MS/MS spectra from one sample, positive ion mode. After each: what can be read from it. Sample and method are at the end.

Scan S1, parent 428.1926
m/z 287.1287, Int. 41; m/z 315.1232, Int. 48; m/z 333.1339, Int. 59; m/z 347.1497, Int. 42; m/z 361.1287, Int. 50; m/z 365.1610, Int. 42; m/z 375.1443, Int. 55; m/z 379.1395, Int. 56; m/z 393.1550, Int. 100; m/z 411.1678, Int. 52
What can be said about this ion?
No formula scored well. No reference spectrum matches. Eluted at 340 s.

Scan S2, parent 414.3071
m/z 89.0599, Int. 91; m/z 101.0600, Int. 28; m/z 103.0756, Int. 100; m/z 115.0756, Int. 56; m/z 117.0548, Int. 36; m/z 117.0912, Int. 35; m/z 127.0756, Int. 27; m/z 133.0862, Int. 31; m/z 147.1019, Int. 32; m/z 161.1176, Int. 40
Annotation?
By mass alone: 161.1176 C8H17O3+, 147.1019 C7H15O3+, 133.0862 C6H13O3+, 127.0756 C7H11O2+, 117.0912 C6H13O2+, 117.0548 C5H9O3+, 115.0756 C6H11O2+, 103.0756 C5H11O2+, 101.0600 C5H9O2+, 89.0599 C4H9O2+. Possible markers: 133.0862 (polyethylene glycol unit), 89.0599 (polyethylene glycol unit). No formula scored well. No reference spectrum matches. Eluted at 341 s.

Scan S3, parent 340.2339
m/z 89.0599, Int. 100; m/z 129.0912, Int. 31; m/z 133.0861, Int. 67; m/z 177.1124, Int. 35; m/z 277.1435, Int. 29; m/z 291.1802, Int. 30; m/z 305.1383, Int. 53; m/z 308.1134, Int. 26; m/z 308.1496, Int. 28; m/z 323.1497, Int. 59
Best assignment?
By mass alone: 133.0861 C6H13O3+, 129.0912 C7H13O2+, 89.0599 C4H9O2+. Possible markers: 133.0861 (polyethylene glycol unit), 89.0599 (polyethylene glycol unit). No formula scored well. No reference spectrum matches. Eluted at 344 s.

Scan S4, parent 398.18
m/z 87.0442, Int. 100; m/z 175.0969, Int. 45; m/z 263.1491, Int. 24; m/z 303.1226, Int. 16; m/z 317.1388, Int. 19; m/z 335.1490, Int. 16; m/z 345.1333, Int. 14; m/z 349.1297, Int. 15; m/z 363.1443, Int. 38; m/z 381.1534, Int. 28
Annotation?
By mass alone: 87.0442 C4H7O2+. No formula scored well. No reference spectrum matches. Eluted at 344 s.

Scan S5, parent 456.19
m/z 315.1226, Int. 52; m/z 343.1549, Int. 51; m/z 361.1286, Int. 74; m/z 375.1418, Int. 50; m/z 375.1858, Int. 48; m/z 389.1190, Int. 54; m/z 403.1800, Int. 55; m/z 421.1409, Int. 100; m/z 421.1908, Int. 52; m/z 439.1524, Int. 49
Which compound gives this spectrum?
No formula scored well. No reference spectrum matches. Eluted at 344 s.

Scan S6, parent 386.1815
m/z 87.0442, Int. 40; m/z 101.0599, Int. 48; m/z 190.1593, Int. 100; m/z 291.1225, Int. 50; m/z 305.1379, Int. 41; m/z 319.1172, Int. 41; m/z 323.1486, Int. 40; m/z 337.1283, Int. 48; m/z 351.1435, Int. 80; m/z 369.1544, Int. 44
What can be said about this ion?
By mass alone: 101.0599 C5H9O2+, 87.0442 C4H7O2+. No formula scored well. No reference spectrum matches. Eluted at 345 s.

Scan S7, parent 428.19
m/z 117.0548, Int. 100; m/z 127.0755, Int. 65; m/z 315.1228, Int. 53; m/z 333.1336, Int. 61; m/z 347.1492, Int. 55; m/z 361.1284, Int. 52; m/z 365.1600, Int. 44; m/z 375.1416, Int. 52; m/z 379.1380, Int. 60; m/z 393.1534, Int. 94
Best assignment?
By mass alone: 127.0755 C7H11O2+, 117.0548 C5H9O3+. No formula scored well. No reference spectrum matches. Eluted at 347 s.

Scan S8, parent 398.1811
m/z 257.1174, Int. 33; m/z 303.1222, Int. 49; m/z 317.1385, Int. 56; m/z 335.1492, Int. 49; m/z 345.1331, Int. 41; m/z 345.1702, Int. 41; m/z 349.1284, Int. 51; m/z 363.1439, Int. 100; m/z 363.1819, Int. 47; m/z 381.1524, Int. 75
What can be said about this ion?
No formula scored well. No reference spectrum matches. Eluted at 350 s.

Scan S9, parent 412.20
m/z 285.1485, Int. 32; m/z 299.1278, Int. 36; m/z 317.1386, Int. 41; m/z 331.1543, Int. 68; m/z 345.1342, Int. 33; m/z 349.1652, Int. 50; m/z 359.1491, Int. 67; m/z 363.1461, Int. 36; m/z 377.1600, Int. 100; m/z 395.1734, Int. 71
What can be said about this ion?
No formula scored well. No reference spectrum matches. Eluted at 350 s.

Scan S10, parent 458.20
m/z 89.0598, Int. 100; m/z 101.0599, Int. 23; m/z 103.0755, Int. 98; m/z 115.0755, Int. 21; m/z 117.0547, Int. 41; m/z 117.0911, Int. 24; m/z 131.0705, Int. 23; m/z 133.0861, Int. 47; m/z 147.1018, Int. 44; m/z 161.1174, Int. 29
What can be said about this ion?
By mass alone: 161.1174 C8H17O3+, 147.1018 C7H15O3+, 133.0861 C6H13O3+, 131.0705 C6H11O3+, 117.0911 C6H13O2+, 117.0547 C5H9O3+, 115.0755 C6H11O2+, 103.0755 C5H11O2+, 101.0599 C5H9O2+, 89.0598 C4H9O2+. Possible markers: 133.0861 (polyethylene glycol unit), 89.0598 (polyethylene glycol unit). No formula scored well. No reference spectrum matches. Eluted at 351 s.

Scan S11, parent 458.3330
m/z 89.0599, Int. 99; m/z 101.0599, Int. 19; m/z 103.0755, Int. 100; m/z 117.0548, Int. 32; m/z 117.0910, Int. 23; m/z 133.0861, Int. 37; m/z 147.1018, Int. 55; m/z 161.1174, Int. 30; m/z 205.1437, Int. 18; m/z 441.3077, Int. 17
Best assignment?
By mass alone: 161.1174 C8H17O3+, 147.1018 C7H15O3+, 133.0861 C6H13O3+, 117.0910 C6H13O2+, 117.0548 C5H9O3+, 103.0755 C5H11O2+, 101.0599 C5H9O2+, 89.0599 C4H9O2+. Possible markers: 133.0861 (polyethylene glycol unit), 89.0599 (polyethylene glycol unit). No formula scored well. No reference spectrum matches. Eluted at 355 s.

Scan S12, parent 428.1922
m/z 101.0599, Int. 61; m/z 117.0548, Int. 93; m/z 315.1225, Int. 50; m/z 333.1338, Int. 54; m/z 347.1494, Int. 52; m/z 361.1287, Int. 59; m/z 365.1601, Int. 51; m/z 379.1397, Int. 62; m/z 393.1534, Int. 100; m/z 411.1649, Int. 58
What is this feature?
By mass alone: 117.0548 C5H9O3+, 101.0599 C5H9O2+. No formula scored well. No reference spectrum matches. Eluted at 355 s.

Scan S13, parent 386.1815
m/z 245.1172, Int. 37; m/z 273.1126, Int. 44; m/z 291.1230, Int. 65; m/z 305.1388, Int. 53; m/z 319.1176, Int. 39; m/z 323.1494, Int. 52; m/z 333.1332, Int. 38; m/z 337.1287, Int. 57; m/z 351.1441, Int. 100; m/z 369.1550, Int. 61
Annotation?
No formula scored well. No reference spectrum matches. Eluted at 356 s.

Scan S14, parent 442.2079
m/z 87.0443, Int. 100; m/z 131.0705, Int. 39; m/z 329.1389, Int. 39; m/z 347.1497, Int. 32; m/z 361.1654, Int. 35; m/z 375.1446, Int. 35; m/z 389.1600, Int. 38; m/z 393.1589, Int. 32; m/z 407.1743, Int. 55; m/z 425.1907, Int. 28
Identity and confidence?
By mass alone: 131.0705 C6H11O3+, 87.0443 C4H7O2+. No formula scored well. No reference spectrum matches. Eluted at 356 s.

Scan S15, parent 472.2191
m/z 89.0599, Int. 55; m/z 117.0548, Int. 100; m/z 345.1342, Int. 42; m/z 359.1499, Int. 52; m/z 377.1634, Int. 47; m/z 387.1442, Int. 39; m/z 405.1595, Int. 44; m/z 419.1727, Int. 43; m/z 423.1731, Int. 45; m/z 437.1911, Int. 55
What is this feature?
By mass alone: 117.0548 C5H9O3+, 89.0599 C4H9O2+. Possible markers: 89.0599 (polyethylene glycol unit). No formula scored well. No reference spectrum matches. Eluted at 356 s.

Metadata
Source given for the study: environmental samples
Acquired on: Q Exactive
Extract: solid-phase extraction (PPL)
Setting: coral reef, Moorea
Material: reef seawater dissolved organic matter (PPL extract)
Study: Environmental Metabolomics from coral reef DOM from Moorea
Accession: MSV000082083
